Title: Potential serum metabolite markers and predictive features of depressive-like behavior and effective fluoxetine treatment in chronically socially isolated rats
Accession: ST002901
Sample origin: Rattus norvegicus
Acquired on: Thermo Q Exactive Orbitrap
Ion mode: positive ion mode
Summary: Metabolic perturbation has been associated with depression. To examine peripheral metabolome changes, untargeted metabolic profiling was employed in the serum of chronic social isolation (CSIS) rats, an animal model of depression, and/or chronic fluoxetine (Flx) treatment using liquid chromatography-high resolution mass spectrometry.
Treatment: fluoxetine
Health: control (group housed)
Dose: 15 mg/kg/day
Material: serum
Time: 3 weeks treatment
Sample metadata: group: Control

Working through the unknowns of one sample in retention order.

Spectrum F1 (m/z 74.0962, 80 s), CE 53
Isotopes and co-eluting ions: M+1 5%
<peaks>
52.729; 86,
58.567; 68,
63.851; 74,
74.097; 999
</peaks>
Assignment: The ion is C4H12N+. This scan alone may not settle the call.

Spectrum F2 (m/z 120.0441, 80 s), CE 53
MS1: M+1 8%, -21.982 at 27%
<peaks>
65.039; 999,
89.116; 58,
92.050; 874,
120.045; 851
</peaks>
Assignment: C7H6NO+; most likely C7H5NO as [M+H]+. No structure assigned.
Possible structures for C7H5NO [M+H]+ (probability): Benzoxazole, c1ccc2ocnc2c1, p=0.33 | Anthranil, c1ccc2nocc2c1, p=0.12 | 2-Hydroxybenzonitrile, N#Cc1ccccc1O, p=0.08 | none of these, p=0.47
Annotated peaks: 120.045 = precursor | 92.050 = C6H6N+ loss of CO | 65.039 = C5H5+ loss of C2HNO

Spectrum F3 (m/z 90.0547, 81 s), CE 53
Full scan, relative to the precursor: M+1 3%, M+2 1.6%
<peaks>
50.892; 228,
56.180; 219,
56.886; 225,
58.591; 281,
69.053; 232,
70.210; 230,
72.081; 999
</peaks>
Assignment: Ion formula probably C3H8NO2+. This scan alone may not settle the call. Much of the strong signal is not assigned to this ion.

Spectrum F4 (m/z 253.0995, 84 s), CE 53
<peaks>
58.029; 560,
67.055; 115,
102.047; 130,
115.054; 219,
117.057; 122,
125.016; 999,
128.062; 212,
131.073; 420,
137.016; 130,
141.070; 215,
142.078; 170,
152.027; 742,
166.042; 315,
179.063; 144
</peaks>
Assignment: Ion formula probably C12H15N2O4+. What was isolated is the M+2 isotope of that ion. The spectrum may be mixed.

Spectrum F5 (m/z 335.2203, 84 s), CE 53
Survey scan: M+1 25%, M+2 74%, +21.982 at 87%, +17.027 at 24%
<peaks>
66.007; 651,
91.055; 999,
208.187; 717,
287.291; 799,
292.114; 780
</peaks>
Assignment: The ion is C20H31O4+. This scan alone may not settle the call. Much of the strong signal is not assigned to this ion.

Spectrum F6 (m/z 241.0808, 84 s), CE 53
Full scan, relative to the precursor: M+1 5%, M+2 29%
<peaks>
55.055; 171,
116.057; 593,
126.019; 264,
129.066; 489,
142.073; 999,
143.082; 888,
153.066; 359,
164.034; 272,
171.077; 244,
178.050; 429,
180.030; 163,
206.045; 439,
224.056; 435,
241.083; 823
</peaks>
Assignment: The ion is C12H15ClNO2+. What was isolated is the M+1 isotope of that ion.

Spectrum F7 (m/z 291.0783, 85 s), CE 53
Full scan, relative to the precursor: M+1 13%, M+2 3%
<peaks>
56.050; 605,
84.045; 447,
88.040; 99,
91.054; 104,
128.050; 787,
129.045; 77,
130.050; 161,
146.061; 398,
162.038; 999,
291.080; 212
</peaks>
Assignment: Mass differences fit C5H7NO3 to 162.038. Formula candidates: C14H15N2O3S+ 0.42. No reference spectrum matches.

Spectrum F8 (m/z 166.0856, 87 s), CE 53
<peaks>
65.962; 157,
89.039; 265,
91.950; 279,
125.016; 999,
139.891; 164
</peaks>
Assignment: Ion formula probably C9H12NO2+. Much of the strong signal is not assigned to this ion. The spectrum may be mixed.
